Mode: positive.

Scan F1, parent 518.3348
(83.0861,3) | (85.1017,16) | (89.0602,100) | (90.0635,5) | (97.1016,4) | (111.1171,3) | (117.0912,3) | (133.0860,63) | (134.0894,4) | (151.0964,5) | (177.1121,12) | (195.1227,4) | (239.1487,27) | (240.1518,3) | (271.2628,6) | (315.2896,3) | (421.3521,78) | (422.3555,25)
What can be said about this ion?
Tentatively CCCCCCCCCCCCCOCCOCCOCCOCCOCCOS(=O)(=O)O or a related isomer (C23H48O9S, [M+NH4]+). Class: Organic sulfuric acids and derivatives. Confidence 0.70. RT = 338 s.
Structure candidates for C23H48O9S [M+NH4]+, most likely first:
  CCCCCCCCCCCCCOCCOCCOCCOCCOCCOS(=O)(=O)O: 70%
  other: 30%

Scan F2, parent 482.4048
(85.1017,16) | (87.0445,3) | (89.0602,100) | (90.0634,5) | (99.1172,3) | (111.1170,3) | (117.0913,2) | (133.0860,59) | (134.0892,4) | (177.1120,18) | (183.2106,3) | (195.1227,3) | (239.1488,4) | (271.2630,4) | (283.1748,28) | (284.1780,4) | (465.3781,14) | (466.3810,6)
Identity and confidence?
Losses from the precursor: NH3 to 465.3781. Likely formula C25H52O7 ([M+NH4]+, ion C25H56NO7+). Class: Organooxygen compounds. Confidence 0.86. RT = 338 s.
Structure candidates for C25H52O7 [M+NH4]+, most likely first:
  CCCCCCCCCCCCCOCCOCCOCCOCCOCCOCCO: 27%
  CCCCCCCCCCCC(C)OCCOCCOCCOCCOCCOCCO (in silico): 8%
  other: 65%

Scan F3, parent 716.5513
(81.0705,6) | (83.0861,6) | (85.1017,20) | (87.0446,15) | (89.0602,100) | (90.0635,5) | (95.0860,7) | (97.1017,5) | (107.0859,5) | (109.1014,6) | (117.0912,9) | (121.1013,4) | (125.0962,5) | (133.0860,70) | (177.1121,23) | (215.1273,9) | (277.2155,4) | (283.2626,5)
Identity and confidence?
Tentatively CCCCCCCCCCCCCCOCCOCCOCCOCCOCCOCCOCCOCCOCCOCCOCCO or a related isomer (C36H74O12, [M+NH4]+). Class: Organooxygen compounds. Confidence 0.66. RT = 340 s.
Structure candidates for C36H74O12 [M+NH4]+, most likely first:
  CCCCCCCCCCCCCCOCCOCCOCCOCCOCCOCCOCCOCCOCCOCCOCCO: 66%
  other: 34%

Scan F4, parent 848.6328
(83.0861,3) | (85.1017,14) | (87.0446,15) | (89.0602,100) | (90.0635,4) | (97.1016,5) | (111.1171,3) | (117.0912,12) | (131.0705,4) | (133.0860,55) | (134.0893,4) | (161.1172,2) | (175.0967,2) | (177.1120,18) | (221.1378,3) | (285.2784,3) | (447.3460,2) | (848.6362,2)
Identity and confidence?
Likely formula C42H86O15 ([M+NH4]+, ion C42H90NO15+). Class: Organooxygen compounds. Confidence 0.78. RT = 343 s.
Structure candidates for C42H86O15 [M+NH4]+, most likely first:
  CCCCCCCCCCCCCCOCCOCCOCCOCCOCCOCCOCCOCCOCCOCCOCCOCCOCCOCCO: 47%
  other: 53%

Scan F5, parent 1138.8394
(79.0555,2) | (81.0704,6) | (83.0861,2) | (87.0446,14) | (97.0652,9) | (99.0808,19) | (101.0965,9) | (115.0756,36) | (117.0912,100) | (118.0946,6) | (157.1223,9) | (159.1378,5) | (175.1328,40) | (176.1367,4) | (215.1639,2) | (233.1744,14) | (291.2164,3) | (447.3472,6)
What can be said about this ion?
[M+NH4]+ of C57H116O20; best candidate, uncertain: CC(O)COC(C)COC(C)COC(C)COC(C)COC(C)COC(C)COC(C)COC(C)COC(C)COC(C)COC(C)COC(C)COC(C)COC(C)COC(C)COC(C)COC(C)COC(C)CO. Confidence 0.62. RT = 344 s.
Structure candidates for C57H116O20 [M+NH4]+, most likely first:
  CC(O)COC(C)COC(C)COC(C)COC(C)COC(C)COC(C)COC(C)COC(C)COC(C)COC(C)COC(C)COC(C)COC(C)COC(C)COC(C)COC(C)COC(C)COC(C)CO: 62%
  other: 38%

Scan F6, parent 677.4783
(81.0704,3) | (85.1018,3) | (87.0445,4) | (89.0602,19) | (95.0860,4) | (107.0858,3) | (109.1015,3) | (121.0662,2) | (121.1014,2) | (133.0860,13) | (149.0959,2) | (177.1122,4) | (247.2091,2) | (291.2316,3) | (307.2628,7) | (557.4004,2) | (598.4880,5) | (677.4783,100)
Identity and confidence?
Ion formula probably C34H70NaO11+. Another ion of the same compound would help confirm this. Confidence 0.65. RT = 346 s

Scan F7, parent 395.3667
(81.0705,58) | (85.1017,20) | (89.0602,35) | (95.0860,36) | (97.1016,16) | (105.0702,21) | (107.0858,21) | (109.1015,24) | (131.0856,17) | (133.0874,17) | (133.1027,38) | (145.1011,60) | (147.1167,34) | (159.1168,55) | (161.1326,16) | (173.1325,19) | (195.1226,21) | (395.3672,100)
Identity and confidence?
Ion formula probably C29H47+. Class: Steroids and steroid derivatives. Confidence 0.88. RT = 346 s.
Structure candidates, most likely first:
  Ikshusterol, CCC(CCC(C)C1CCC2C3C(O)C=C4CC(O)CCC4(C)C3CCC12C)C(C)C as [M+H-2H2O]+: 19%
  Stigmast-4-ene-3,6-diol, CCC(CCC(C)C1CCC2C3CC(O)C4=CC(O)CCC4(C)C3CCC12C)C(C)C as [M+H-2H2O]+: 4%
  CCC(CCC(C)C1CCC2C3C=CC4=CC=CCC4(C)C3CCC12C)C(C)C as [M+H]+: 4%
  other: 73%

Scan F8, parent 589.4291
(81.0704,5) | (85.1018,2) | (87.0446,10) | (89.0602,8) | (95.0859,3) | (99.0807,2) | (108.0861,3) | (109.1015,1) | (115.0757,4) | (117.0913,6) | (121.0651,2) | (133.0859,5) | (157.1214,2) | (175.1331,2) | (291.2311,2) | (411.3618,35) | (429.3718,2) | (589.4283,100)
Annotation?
Ion formula probably C30H62NaO9+. Another ion of the same compound would help confirm this. Confidence 0.69. RT = 347 s

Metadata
Organism or sample type: Homo sapiens
Instrument: Q Exactive
Preparation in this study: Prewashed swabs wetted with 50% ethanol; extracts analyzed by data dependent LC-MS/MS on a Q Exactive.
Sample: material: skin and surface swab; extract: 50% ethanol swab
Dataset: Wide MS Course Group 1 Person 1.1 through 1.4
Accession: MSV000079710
